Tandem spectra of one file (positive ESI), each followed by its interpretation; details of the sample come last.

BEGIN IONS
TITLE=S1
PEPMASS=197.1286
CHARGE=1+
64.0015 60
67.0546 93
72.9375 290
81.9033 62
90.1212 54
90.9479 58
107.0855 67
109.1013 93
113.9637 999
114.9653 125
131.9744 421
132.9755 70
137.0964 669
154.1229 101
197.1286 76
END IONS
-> Ion formula C10H17N2O2+; adduct and structure open. Much of the strong signal is not assigned to this ion. Observed at 2.6 min.

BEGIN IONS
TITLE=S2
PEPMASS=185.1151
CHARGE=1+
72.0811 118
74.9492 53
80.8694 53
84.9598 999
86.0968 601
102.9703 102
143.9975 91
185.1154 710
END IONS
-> Not annotated. Observed at 2.9 min.

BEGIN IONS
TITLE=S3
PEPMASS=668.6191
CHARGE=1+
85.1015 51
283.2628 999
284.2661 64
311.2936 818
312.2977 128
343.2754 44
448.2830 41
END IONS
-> Formula candidates: C41H82NO5+ (48% of fragment height). The first would be C41H78O5 as [M+NH4]+. If C41H82NO5+: assigned ions: 311.2936 C20H39O2+, 283.2628 C18H35O2+, 85.1015 C6H13+. Observed at 8.7 min.

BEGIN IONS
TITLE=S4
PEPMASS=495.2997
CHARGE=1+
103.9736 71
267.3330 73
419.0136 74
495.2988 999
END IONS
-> Ion formula C29H45NaO3P+; adduct and structure open. Another ion of the same compound would help confirm this. Observed at 9.0 min.

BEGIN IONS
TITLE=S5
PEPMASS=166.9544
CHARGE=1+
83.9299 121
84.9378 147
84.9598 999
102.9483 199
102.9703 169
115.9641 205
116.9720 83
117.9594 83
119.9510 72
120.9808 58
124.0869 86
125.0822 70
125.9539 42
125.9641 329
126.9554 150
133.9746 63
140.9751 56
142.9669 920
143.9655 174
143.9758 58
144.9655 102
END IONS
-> Likely inorganic or metal-containing ion. Observed at 11.9 min.

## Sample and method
Organism: Rattus
Acquired on: Q Exactive
Study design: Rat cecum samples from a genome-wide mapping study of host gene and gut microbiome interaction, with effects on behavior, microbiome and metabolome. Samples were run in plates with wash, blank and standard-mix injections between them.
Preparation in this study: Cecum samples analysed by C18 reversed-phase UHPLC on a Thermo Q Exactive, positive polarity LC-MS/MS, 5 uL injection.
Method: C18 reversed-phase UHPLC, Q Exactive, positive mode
Material: cecum
Dataset: SEED - Rat Cecum
Repository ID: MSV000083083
